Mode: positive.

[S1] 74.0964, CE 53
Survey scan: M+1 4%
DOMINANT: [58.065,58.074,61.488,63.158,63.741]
The ion is C4H12N+. Some main peaks are unassigned, so the spectrum may be mixed. tR 23.6 min.

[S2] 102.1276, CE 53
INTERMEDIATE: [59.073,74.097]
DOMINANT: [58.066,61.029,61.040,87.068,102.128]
The ion is C6H16N+. Some main peaks are unassigned, so the spectrum may be mixed. The spectrum may be mixed. tR 23.6 min.

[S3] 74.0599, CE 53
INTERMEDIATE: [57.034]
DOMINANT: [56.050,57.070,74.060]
The ion is C3H8NO+. A better scan would help confirm this. The spectrum may be mixed. tR 23.6 min.

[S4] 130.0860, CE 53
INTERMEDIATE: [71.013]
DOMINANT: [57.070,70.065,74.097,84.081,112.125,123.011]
Ion C6H12NO2+, likely [M+H]+ of C6H11NO2; structure open. Estimated probability 0.90. The spectrum may be mixed. tR 23.6 min.
Structure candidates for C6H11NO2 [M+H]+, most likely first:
2-iminohexanoic acid, CCCCC(=N)C(=O)O (0.04)
2-imino-3-methylpentanoic acid, CCC(C)C(=N)C(=O)O (0.04)
Pipecolic acid, O=C(O)C1CCCCN1 (0.03)
not listed (0.89)
Peak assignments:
57.070 C4H9+
70.065 C4H8N+
71.013 C3H3O2+
74.097 C4H12N+
84.081 C5H10N+

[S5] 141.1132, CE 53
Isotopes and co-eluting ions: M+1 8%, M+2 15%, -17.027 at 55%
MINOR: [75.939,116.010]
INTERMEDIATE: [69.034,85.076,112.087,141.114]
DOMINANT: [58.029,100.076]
Tentative composition C6H13N4+. Some main peaks are unassigned, so the spectrum may be mixed. tR 23.6 min.

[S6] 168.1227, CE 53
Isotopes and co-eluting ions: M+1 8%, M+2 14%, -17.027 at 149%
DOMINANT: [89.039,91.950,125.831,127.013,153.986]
Tentative composition C6H18NO4+. Another ion of the same compound would help confirm this. Some main peaks are unassigned, so the spectrum may be mixed. tR 23.6 min.

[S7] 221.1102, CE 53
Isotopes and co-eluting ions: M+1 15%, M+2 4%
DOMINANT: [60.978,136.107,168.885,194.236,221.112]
Tentative composition C12H17N2S+. A better scan would help confirm this. tR 23.6 min.

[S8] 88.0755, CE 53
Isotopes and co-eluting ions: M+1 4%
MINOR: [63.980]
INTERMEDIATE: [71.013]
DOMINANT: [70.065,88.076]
Ion C4H10NO+, likely [M+H]+ of C4H9NO; structure open. Estimated probability 0.81. tR 23.7 min.
Structure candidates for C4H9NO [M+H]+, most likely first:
2-(1-Aziridinyl)ethanol, OCCN1CC1 (0.26)
2-aminobut-3-en-2-ol, C=CC(C)(N)O (0.05)
(1-methylaziridin-2-yl)methanol, CN1CC1CO (0.04)
not listed (0.65)
Peak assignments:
70.065 C4H8N+
88.076 C4H10NO+ (precursor)

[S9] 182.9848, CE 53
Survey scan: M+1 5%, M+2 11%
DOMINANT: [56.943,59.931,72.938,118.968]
Likely inorganic or metal-containing ion. Estimated probability 0.65. tR 23.7 min.

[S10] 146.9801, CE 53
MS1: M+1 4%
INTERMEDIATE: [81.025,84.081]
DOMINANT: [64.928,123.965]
Likely inorganic or metal-containing ion. Estimated probability 0.80. tR 23.7 min.

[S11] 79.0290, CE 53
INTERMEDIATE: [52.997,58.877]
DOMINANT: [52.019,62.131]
Ion C4H3N2+, likely [M+H]+ of C4H2N2; structure open. A better scan would help confirm this. Estimated probability 0.78. tR 23.7 min.
Peak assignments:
52.019 C3H2N+

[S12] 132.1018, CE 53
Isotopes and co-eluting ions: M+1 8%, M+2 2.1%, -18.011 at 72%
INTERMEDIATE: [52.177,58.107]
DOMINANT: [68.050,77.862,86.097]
Ion C6H14NO2+, likely [M+H]+ of C6H13NO2; structure open. A better scan would help confirm this. Estimated probability 0.71. tR 23.7 min.
Structure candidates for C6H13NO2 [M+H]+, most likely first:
Isoleucine, CCC(C)C(N)C(=O)O (0.37)
Leucine, CC(C)CC(N)C(=O)O (0.12)
Norleucine, CCCCC(N)C(=O)O (0.04)
not listed (0.47)
Peak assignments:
68.050 C4H6N+
86.097 C5H12N+

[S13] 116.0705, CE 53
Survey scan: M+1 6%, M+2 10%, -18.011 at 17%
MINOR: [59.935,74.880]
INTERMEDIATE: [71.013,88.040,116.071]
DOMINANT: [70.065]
Tentatively Proline, O=C(O)C1CCCN1 (C5H9NO2, [M+H]+). Class: Carboxylic acids and derivatives. Estimated probability 0.59. tR 23.7 min.
Structure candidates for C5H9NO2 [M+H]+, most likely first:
Proline, O=C(O)C1CCCN1 (0.59)
not listed (0.41)
Peak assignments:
70.065 C4H8N+
71.013 C3H3O2+
88.040 C3H6NO2+
116.071 C5H10NO2+ (precursor)

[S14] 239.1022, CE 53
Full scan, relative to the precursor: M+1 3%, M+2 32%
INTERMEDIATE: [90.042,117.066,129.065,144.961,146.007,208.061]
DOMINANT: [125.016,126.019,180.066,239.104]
The ion is C13H17ClNO+. The selected precursor is its M+1 isotope peak. tR 23.7 min.

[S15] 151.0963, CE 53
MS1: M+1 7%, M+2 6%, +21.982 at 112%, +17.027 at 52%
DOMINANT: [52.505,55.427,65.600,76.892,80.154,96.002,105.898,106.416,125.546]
Ion C6H15O4+, likely [M+H]+ of C6H14O4; structure open. Some main peaks are unassigned, so the spectrum may be mixed. tR 23.7 min.

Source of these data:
Source: Rattus norvegicus
Mass spectrometer: Thermo Q Exactive Orbitrap
Material: serum
Time: 3 weeks treatment
Treatment: vehicle (saline)
Health: control (group housed)
Sample: chromatography: HILIC; SeQuant ZIC-HILIC (150 x 2.1mm,5um); group: Control
Data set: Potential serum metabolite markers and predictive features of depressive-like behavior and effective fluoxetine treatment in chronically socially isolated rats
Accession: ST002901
